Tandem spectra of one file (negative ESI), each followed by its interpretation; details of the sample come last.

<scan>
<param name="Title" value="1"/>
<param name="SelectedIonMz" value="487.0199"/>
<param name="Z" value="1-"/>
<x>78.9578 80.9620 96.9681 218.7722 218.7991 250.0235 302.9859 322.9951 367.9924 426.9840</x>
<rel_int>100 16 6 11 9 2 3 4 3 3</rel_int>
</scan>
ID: Reads as inorganic or metal-containing ion. (p = 0.80) The spectrum may be mixed. Retention 456 s. Collision energy 40.

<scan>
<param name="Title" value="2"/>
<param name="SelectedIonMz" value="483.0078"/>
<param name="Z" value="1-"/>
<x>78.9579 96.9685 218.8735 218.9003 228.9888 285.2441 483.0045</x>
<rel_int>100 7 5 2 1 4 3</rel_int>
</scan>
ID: Reads as inorganic or metal-containing ion. (p = 0.80) The spectrum may be mixed. Retention 457 s. Collision energy 40.

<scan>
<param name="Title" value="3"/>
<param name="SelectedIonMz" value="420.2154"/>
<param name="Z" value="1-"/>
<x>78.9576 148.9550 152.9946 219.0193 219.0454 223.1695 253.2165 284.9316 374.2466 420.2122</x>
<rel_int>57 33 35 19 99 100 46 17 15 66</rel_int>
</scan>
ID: A weak lead: LPE 14:2, C19H36NO7P, [M-H]-. (p = 0.70) The spectrum may be mixed. Retention 456 s. Collision energy 40.
Peak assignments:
  78.9576 O3P-
  152.9946 C3H6O5P-
  219.0193 C11H8O3P-
  223.1695 C14H23O2-
  253.2165 C16H29O2-
  420.2122 C19H35NO7P- (precursor)

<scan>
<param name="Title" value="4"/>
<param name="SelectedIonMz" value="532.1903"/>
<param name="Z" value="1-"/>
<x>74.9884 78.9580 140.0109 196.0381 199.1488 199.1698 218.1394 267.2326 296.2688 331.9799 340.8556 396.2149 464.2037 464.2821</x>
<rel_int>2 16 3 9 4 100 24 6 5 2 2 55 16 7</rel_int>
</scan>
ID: Formula candidates: C23H35NO11P-, score 0.15. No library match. Retention 458 s. Collision energy 40.

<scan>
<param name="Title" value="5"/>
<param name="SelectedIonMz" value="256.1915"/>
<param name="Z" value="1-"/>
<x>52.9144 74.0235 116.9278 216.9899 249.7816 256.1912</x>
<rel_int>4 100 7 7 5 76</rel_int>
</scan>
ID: [M-H]- of C14H27NO3; probably N-Lauroylglycine, CCCCCCCCCCCC(=O)NCC(=O)O or a near isomer. Likely class: Carboxylic acids and derivatives. (p = 0.83). Retention 460 s. Collision energy 40.
Candidates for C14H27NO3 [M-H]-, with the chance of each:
  N-Lauroylglycine, CCCCCCCCCCCC(=O)NCC(=O)O (0.83)
  none of these (0.17)
Peak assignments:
  74.0235 C2H4NO2-
  256.1912 C14H26NO3- (precursor)

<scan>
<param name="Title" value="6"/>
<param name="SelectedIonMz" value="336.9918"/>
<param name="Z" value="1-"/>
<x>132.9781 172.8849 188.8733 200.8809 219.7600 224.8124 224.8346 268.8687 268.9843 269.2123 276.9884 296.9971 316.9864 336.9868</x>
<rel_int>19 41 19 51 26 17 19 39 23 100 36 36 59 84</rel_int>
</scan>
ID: Reads as inorganic or metal-containing ion. (p = 0.80) The spectrum may be mixed. Retention 457 s. Collision energy 40.

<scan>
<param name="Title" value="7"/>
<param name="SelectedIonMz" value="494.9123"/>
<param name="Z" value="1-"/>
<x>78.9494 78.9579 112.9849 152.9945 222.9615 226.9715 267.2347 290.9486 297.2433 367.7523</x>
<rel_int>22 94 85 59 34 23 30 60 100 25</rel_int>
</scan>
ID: Reads as inorganic or metal-containing ion. (p = 0.80) The spectrum may be mixed. Retention 459 s. Collision energy 40.

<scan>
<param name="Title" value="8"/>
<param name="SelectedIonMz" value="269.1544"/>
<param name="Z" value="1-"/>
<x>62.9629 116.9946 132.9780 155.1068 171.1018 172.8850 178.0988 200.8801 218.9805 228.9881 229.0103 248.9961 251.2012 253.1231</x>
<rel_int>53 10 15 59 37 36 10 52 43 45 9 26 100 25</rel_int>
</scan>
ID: Ion C18H21O2-, likely [M-H]- of C18H22O2; structure open. The spectrum may be mixed. Retention 456 s. Collision energy 40.

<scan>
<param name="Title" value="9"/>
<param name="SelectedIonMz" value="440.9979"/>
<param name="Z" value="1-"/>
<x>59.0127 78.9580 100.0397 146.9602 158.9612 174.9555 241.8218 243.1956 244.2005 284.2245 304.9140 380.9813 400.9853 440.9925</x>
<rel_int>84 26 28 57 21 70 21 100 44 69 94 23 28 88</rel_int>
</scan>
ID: Reads as inorganic or metal-containing ion. A better scan would help confirm this. (p = 0.75) The spectrum may be mixed. Retention 456 s. Collision energy 40.

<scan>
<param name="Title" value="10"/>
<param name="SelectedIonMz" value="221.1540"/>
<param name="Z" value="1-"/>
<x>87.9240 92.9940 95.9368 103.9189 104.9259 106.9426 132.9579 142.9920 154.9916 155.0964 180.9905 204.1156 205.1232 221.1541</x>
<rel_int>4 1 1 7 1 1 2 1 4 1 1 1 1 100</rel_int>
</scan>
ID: Ion C14H21O2-, likely [M-H]- of C14H22O2; structure open. Retention 459 s. Collision energy 40.

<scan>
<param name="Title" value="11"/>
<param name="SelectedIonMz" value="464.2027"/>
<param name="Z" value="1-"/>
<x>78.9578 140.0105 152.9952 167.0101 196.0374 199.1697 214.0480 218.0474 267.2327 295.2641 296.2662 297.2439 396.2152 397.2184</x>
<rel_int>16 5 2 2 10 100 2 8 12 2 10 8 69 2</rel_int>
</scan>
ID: A weak lead: LPE 12:0, C17H36NO7P, [M-H+HCOONa]-. Another ion of the same compound would help confirm this. (p = 0.52). Retention 458 s. Collision energy 40.
Peak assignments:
  78.9578 O3P-
  199.1697 C12H23O2-
  267.2327 C17H31O2-
  396.2152 C17H35NO7P-

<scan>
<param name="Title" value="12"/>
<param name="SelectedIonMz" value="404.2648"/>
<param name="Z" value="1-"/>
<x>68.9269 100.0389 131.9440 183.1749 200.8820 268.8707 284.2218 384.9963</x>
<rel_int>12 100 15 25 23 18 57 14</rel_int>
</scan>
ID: Formula candidates: C20H38NO7-, score 0.57. The first would be C20H39NO7 as [M-H]-. If C20H38NO7-: fragment formulas: 284.2218 C16H30NO3-, 183.1749 C12H23O-, 100.0389 C4H6NO2-. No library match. The spectrum may be mixed. Retention 456 s. Collision energy 40.

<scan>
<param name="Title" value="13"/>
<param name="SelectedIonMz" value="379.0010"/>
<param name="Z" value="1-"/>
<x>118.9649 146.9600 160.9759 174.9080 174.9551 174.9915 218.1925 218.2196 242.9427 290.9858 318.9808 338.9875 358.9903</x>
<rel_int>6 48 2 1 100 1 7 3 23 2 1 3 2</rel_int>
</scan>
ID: Reads as inorganic or metal-containing ion. (p = 0.80) The spectrum may be mixed. Retention 459 s. Collision energy 40.

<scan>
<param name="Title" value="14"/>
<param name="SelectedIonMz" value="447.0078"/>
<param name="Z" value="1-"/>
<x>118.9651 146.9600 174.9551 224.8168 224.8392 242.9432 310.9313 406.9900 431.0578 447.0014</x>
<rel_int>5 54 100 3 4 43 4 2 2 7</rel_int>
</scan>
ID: Reads as inorganic or metal-containing ion. (p = 0.80) The spectrum may be mixed. Retention 460 s. Collision energy 40.

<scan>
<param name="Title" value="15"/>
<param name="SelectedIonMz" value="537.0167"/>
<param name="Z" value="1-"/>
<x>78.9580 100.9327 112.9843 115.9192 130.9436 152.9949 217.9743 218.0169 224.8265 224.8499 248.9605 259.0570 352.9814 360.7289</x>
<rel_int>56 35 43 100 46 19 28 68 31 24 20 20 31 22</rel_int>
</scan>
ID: Reads as inorganic or metal-containing ion. (p = 0.65) The spectrum may be mixed. Retention 457 s. Collision energy 40.

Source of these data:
Sample origin: Edwardsiella tarda
Mass spectrometer: Agilent 6470A
Sample: strain: ATCC 15947; time: 5 h; medium: M9 minimal medium; material: Bacterial cells; treatment: exogenous L-arginine; sample source: Wild-type
Dataset: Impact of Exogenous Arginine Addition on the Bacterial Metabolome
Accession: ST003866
